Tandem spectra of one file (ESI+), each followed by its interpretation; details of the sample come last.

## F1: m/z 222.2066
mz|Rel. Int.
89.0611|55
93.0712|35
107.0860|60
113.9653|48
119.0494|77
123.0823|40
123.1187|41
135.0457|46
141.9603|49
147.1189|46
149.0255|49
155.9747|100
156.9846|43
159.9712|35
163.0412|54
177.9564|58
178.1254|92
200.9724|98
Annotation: No annotation. Retention time: 173 s.

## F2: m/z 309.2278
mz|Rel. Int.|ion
81.0713|3|
99.0809|7|C6H11O+
101.0978|3|
102.0929|3|
115.0758|9|C6H11O2+
117.0913|100|C6H13O2+
118.0961|8|
123.1171|5|
126.0529|6|
145.0516|2|
175.1330|20|C9H19O3+
176.1365|3|
184.1724|5|
206.1516|4|
233.1785|3|
245.0704|3|
251.2089|7|
309.2242|11|C15H33O6+ precursor
Annotation: C15H33O6+; most likely C15H32O6 as [M+H]+. No structure assigned. A better scan would help confirm this. Estimated probability 0.91. Retention time: 173 s.
Possible structures for C15H32O6 [M+H]+ (probability): PPG (5), CC(O)COC(C)COC(C)COC(C)COC(C)CO (0.26); OCCCOCCCOCCCOCCCOCCCO (0.05); CC(O)COCC(C)OC(C)COCC(C)OC(C)CO (0.04); other (0.65)

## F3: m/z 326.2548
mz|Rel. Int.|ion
81.0713|5|
99.0455|3|
99.0821|7|
101.0975|3|
115.0758|10|C6H11O2+
117.0913|100|C6H13O2+
118.0949|9|
123.0821|3|
123.1171|9|
133.0876|4|
137.0613|4|
143.0958|3|
175.1331|33|C9H19O3+
176.1390|3|
202.1078|6|
233.1749|7|C12H25O4+
309.2272|36|C15H33O6+
310.2299|9|
Annotation: C15H36NO6+; most likely C15H32O6 as [M+NH4]+. No structure assigned. Estimated probability 0.80. Retention time: 173 s.
Possible structures for C15H32O6 [M+NH4]+ (probability): OCCCOCCCOCCCOCCCOCCCO (0.24); PPG (5), CC(O)COC(C)COC(C)COC(C)COC(C)CO (0.07); other (0.69)

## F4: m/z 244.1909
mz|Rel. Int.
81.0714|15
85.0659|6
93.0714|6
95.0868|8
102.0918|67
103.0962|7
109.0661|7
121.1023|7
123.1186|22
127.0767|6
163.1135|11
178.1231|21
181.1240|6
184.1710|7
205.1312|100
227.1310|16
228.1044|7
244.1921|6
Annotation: Best ion formula, uncertain: C13H26NO3+. Some main peaks are unassigned, so the spectrum may be mixed. Retention time: 174 s.

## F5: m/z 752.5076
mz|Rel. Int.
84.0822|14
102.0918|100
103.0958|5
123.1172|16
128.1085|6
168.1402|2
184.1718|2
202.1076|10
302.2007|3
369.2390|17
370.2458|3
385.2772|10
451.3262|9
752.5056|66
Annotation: Small ions: 102.0918 C5H12NO+. Retention time: 176 s.

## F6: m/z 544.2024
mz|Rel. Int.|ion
140.0489|2|
153.0548|4|C8H9O3+
155.0724|4|
181.0495|100|C9H9O4+
182.0529|11|
185.0808|19|C9H13O4+
186.0870|2|
199.0632|8|
325.0914|7|C15H17O8+
343.1018|5|
Annotation: Tentatively COc1cc(C(=O)OCC2OC(Oc3cc(OC)c(OC)c(OC)c3)C(O)C(O)C2O)cc(OC)c1O or a related isomer (C24H30O13, [M+NH4]+). Estimated probability 0.53. Retention time: 176 s.
Possible structures for C24H30O13 [M+NH4]+ (probability): COc1cc(C(=O)OCC2OC(Oc3cc(OC)c(OC)c(OC)c3)C(O)C(O)C2O)cc(OC)c1O (0.38); other (0.62)

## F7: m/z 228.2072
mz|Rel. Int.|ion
111.1183|4|
156.1383|100|C9H18NO+
157.1421|12|
183.1492|99|C10H19N2O+
184.1553|16|
184.1718|4|
228.2108|6|
Annotation: Best ion formula, uncertain: C12H26N3O+. A better scan would help confirm this. Estimated probability 0.84. Retention time: 177 s.

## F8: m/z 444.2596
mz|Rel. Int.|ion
81.0705|13|C6H9+
84.0814|12|C5H10N+
99.0445|11|C5H7O2+
101.0238|8|C4H5O3+
102.0918|16|C5H12NO+
115.0392|11|C5H7O3+
123.1170|42|
124.1203|6|
129.0548|10|C6H9O3+
159.0652|20|C7H11O4+
173.0809|21|C8H13O4+
190.1075|4|C8H16NO4+
216.1230|85|C10H18NO4+
217.1264|10|
230.1386|100|C11H20NO4+
231.1420|14|
256.1539|4|
444.2591|58|C22H38NO8+ precursor
Annotation: Best ion formula, uncertain: C22H38NO8+. Estimated probability 0.69. Retention time: 177 s.
Possible structures for C22H37NO8 [M+H]+ (probability): CCOC(=O)CCC(=O)OCCN1C(C)(C)CC(OC(=O)CCC(=O)OC)CC1(C)C (in silico) (0.12); other (0.88)

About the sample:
Listed for the study as a whole: Homo sapiens, environmental samples
Mass spectrometer: Orbitrap (Q-Exactive)
Study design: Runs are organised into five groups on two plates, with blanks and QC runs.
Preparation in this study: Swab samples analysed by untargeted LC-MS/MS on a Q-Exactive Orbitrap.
Sample metadata: material: swab
Repository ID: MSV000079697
